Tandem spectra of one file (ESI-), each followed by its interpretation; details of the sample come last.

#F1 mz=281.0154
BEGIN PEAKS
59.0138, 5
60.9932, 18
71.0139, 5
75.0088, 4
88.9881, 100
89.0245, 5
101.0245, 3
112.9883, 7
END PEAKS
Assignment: C8H9O11-; most likely C8H10O11 as [M-H]-. No structure assigned. Collision energy 27.5.
Peak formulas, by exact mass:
- 59.0138 = C2H3O2-
- 60.9932 = CHO3-
- 71.0139 = C3H3O2-
- 88.9881 = C2HO4-
- 89.0245 = C3H5O3-
- 112.9883 = C4HO4-

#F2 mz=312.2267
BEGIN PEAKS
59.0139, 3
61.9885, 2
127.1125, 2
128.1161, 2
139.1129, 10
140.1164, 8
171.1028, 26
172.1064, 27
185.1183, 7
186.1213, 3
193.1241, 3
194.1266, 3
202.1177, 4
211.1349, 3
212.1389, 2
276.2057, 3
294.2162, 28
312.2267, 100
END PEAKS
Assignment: Mass differences fit H2O to 294.2162, 2 H2O to 276.2057. Fragments with one fitting formula: 127.1125 C8H15O-, 59.0139 C2H3O2-. Collision energy 27.5.

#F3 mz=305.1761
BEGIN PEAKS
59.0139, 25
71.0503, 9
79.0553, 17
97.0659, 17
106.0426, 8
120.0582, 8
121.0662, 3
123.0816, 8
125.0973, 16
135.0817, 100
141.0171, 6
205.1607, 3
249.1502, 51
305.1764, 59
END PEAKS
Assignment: A weak lead: FA 18:5;O2, C18H26O4, [M-H]-. Collision energy 27.5.
Peak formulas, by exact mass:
- 59.0139 = C2H3O2-
- 71.0503 = C4H7O-
- 79.0553 = C6H7-
- 97.0659 = C6H9O-
- 123.0816 = C8H11O-
- 125.0973 = C8H13O-
- 135.0817 = C9H11O-
- 249.1502 = C15H21O3-
- 305.1764 = C18H25O4- (precursor)

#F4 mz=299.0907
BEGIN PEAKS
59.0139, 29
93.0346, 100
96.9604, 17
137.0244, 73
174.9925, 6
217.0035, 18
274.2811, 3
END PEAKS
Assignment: Fragments with one fitting formula: 93.0346 C6H5O-, 59.0139 C2H3O2-. Collision energy 27.5.

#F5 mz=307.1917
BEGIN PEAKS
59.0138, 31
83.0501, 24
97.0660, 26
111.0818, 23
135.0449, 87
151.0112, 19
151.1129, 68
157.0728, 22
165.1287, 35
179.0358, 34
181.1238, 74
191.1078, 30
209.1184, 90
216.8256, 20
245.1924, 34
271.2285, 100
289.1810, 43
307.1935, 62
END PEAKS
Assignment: Mass differences fit H2O to 289.1810. Fragments with one fitting formula: 165.1287 C11H17O-, 151.1129 C10H15O-, 111.0818 C7H11O-, 97.0660 C6H9O-, 83.0501 C5H7O-, 59.0138 C2H3O2-. Collision energy 27.5.

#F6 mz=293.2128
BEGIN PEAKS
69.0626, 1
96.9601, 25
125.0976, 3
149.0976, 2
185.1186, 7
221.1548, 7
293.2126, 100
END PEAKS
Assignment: Ion formula C18H29O3-; adduct and structure open. Collision energy 27.5.

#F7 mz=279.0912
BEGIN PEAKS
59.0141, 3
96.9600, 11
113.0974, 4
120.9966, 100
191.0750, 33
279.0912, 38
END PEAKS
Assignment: Formula candidates: C11H19O6S- 0.58. Top candidate: [M-H]- of C11H20O6S. Assuming C11H19O6S-: fragments: 191.0750 C8H15O3S-, 120.9966 C3H5O3S-, 96.9600 HO4S-. Collision energy 27.5.

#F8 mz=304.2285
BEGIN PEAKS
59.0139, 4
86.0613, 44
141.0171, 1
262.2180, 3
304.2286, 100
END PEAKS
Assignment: C19H30NO2-; most likely C19H31NO2 as [M-H]-. No structure assigned. Class: Benzene and substituted derivatives. Collision energy 27.5.
Peak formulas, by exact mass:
- 59.0139 = C2H3O2-
- 86.0613 = C4H8NO-
- 262.2180 = C17H28NO-
- 304.2286 = C19H30NO2- (precursor)
Candidates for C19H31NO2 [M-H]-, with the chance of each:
- 0.13 3-(3,5-ditert-butyl-4-hydroxyphenyl)-N-ethylpropanamide, CCNC(=O)CCc1cc(C(C)(C)C)c(O)c(C(C)(C)C)c1
- 0.05 CN(C)C(=O)CCc1cc(C(C)(C)C)c(O)c(C(C)(C)C)c1
- 0.82 something else

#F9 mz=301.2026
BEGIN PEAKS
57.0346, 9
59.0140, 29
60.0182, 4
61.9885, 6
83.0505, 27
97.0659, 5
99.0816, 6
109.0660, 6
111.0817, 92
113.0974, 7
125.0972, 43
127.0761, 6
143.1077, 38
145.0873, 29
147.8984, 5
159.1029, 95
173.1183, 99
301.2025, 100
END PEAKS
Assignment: Best ion formula, uncertain: C16H29O5-. Collision energy 27.5.
Peak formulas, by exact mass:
- 57.0346 = C3H5O-
- 59.0140 = C2H3O2-
- 83.0505 = C5H7O-
- 97.0659 = C6H9O-
- 99.0816 = C6H11O-
- 109.0660 = C7H9O-
- 111.0817 = C7H11O-
- 113.0974 = C7H13O-
- 125.0972 = C8H13O-
- 127.0761 = C7H11O2-
- 143.1077 = C8H15O2-
- 145.0873 = C7H13O3-
- 159.1029 = C8H15O3-
- 173.1183 = C9H17O3-
- 301.2025 = C16H29O5- (precursor)
Candidates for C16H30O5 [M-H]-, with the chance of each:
- 0.30 8-(8-hydroxyoctanoyloxy)octanoic acid, O=C(O)CCCCCCCOC(=O)CCCCCCCO
- 0.70 something else

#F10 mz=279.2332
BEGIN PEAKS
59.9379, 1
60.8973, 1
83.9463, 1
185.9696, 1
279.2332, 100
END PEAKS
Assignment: Best ion formula, uncertain: C18H31O2-. Collision energy 27.5.

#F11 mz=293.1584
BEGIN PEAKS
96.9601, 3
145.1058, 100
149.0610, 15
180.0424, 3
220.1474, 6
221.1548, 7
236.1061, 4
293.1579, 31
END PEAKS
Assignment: Formula candidates: C17H25O2S- 0.54. Top candidate: [M-H]- of C17H26O2S. Assuming C17H25O2S-: fragment formulas: 221.1548 C14H21O2-, 149.0610 C9H9O2-, 145.1058 C8H17S-. Collision energy 27.5.

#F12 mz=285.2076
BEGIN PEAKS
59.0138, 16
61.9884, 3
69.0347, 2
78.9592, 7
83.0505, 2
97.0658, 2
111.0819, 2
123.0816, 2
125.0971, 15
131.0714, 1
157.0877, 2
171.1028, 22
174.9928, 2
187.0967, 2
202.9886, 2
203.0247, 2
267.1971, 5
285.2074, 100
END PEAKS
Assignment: Best ion formula, uncertain: C16H29O4-. Collision energy 27.5.
Peak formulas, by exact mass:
- 59.0138 = C2H3O2-
- 69.0347 = C4H5O-
- 83.0505 = C5H7O-
- 97.0658 = C6H9O-
- 111.0819 = C7H11O-
- 123.0816 = C8H11O-
- 125.0971 = C8H13O-
- 131.0714 = C6H11O3-
- 157.0877 = C8H13O3-
- 171.1028 = C9H15O3-
- 187.0967 = C9H15O4-
- 267.1971 = C16H27O3-
- 285.2074 = C16H29O4- (precursor)

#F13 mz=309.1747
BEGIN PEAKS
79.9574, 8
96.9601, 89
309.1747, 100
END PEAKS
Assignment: Likely C12-ae1s (tentative), CCCCCCCCCCCCOCCOS(=O)(=O)O or a close isomer (C14H30O5S, [M-H]-). Collision energy 27.5.
Peak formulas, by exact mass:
- 96.9601 = HO4S-
- 309.1747 = C14H29O5S- (precursor)
Candidates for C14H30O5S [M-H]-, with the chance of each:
- 0.81 C12-ae1s (tentative), CCCCCCCCCCCCOCCOS(=O)(=O)O
- 0.19 something else

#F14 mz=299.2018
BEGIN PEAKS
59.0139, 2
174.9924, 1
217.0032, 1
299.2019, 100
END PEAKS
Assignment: Likely dehydroabietic acid, CC(C)c1ccc2c(c1)CCC1C(C)(C(=O)O)CCCC21C (C20H28O2, [M-H]-). Collision energy 27.5.
Peak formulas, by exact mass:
- 59.0139 = C2H3O2- acetate or sugar cross-ring ion
- 299.2019 = C20H27O2- (precursor)
Candidates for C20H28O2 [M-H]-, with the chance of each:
- 0.73 dehydroabietic acid, CC(C)c1ccc2c(c1)CCC1C(C)(C(=O)O)CCCC21C
- 0.27 something else

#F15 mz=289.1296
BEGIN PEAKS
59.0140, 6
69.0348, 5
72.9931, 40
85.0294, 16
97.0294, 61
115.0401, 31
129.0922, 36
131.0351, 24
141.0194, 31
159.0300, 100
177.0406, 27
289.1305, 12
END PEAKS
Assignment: Best ion formula, uncertain: C13H21O7-. Collision energy 27.5.
Peak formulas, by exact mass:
- 59.0140 = C2H3O2-
- 69.0348 = C4H5O-
- 72.9931 = C2HO3-
- 85.0294 = C4H5O2-
- 97.0294 = C5H5O2-
- 115.0401 = C5H7O3-
- 129.0922 = C7H13O2-
- 131.0351 = C5H7O4-
- 141.0194 = C6H5O4-
- 159.0300 = C6H7O5-
- 177.0406 = C6H9O6-
- 289.1305 = C13H21O7- (precursor)

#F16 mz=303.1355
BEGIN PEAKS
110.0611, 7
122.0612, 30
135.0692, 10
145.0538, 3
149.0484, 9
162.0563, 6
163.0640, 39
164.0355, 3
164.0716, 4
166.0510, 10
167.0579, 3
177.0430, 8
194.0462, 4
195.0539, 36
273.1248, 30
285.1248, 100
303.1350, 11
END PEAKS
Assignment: C16H19N2O4-; most likely C16H20N2O4 as [M-H]-. No structure assigned. Collision energy 27.5.
Peak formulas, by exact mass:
- 110.0611 = C6H8NO-
- 122.0612 = C7H8NO-
- 135.0692 = C8H9NO-•
- 162.0563 = C9H8NO2-
- 163.0640 = C9H9NO2-•
- 166.0510 = C8H8NO3-
- 194.0462 = C9H8NO4-
- 195.0539 = C9H9NO4-•
- 273.1248 = C15H17N2O3-
- 285.1248 = C16H17N2O3-
- 303.1350 = C16H19N2O4- (precursor)

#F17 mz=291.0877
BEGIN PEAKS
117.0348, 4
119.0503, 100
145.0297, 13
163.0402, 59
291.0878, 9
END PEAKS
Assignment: C15H15O6-; most likely C15H16O6 as [M-H]-. No structure assigned. Collision energy 27.5.
Peak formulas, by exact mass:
- 117.0348 = C8H5O-
- 119.0503 = C8H7O-
- 145.0297 = C9H5O2-
- 163.0402 = C9H7O3-
- 291.0878 = C15H15O6- (precursor)
Candidates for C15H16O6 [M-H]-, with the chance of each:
- 0.06 O=C(C=Cc1ccc(O)cc1)OC1C(O)C=CC(O)C1O (in silico)
- 0.04 O=C(C=Cc1ccc(O)cc1)OC1C=CC(O)C(O)C1O (in silico)
- 0.90 something else

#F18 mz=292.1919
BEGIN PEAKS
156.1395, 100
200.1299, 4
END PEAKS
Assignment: Likely Nonivamide, CCCCCCCCC(=O)NCc1ccc(O)c(OC)c1 (C17H27NO3, [M-H]-). Class: Phenols. Collision energy 27.5.
Peak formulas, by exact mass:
- 156.1395 = C9H18NO-
- 200.1299 = C10H18NO3-
Candidates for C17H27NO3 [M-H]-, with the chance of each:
- 0.73 Nonivamide, CCCCCCCCC(=O)NCc1ccc(O)c(OC)c1
- 0.16 Nordihydrocapsaicin, COc1cc(CNC(=O)CCCCCC(C)C)ccc1O
- 0.11 something else

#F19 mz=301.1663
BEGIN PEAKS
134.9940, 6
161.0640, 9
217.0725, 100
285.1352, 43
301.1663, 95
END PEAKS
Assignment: Formula candidates: C15H25O6- 0.21. Collision energy 27.5.

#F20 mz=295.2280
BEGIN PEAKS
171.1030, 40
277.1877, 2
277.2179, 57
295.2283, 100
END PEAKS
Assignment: Probably FA 18:2;O, C18H32O3, as [M-H]-. Collision energy 27.5.
Peak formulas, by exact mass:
- 171.1030 = C9H15O3-
- 277.2179 = C18H29O2-
- 295.2283 = C18H31O3- (precursor)

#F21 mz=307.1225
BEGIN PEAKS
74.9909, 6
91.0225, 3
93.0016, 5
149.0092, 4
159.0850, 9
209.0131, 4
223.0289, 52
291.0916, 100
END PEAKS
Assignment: Formula candidates: C13H23O6S- 0.53. Top candidate: [M-H]- of C13H24O6S. Assuming C13H23O6S-: peaks explained: 291.0916 C12H19O6S-, 223.0289 C7H11O6S-, 209.0131 C6H9O6S-, 159.0850 C8H15OS-, 149.0092 C4H5O6-, 93.0016 C2H5O2S-, 74.9909 C2H3OS-. Collision energy 27.5.

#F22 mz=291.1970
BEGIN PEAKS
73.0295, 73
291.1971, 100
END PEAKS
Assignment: Best ion formula, uncertain: C18H27O3-. Collision energy 27.5.
Peak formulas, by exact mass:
- 73.0295 = C3H5O2-
- 291.1971 = C18H27O3- (precursor)

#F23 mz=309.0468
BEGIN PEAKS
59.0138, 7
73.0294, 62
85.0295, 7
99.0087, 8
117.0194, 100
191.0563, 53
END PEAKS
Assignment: C10H13O11-; most likely C10H14O11 as [M-H]-. No structure assigned. Collision energy 27.5.
Peak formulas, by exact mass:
- 59.0138 = C2H3O2-
- 73.0294 = C3H5O2-
- 85.0295 = C4H5O2-
- 99.0087 = C4H3O3-
- 117.0194 = C4H5O4-
- 191.0563 = C7H11O6-

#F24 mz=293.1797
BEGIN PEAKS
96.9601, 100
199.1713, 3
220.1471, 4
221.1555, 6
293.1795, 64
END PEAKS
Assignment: Tentatively Myristyl sulfate, CCCCCCCCCCCCCCOS(=O)(=O)O or a related isomer (C14H30O4S, [M-H]-). Collision energy 27.5.
Peak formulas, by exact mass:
- 96.9601 = HO4S-
- 221.1555 = C14H21O2-
- 293.1795 = C14H29O4S- (precursor)
Candidates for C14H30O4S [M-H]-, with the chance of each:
- 0.51 Myristyl sulfate, CCCCCCCCCCCCCCOS(=O)(=O)O
- 0.11 sodium-tetradecyl-sulfate, CCCCC(CC)CCC(CC(C)C)OS(=O)(=O)O
- 0.38 something else

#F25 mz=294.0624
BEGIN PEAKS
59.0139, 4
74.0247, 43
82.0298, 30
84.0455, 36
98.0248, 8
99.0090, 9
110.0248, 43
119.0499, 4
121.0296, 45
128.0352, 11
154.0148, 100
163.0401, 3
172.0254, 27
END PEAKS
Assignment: Formula candidates: C13H12NO7- 0.66. Top candidate: [M-H]- of C13H13NO7. Assuming C13H12NO7-: assigned ions: 172.0254 C6H6NO5-, 154.0148 C6H4NO4-, 128.0352 C5H6NO3-, 121.0296 C7H5O2-, 110.0248 C5H4NO2-, 99.0090 C4H3O3-, 98.0248 C4H4NO2-, 84.0455 C4H6NO-, 82.0298 C4H4NO-, 74.0247 C2H4NO2-. Collision energy 27.5.

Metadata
Study organism: Crataegus pinnatifida
Acquired on: Q Exactive
Data set: Reference metabolome of Crataegus pinnatifida, several tissues, redundant spectra removed
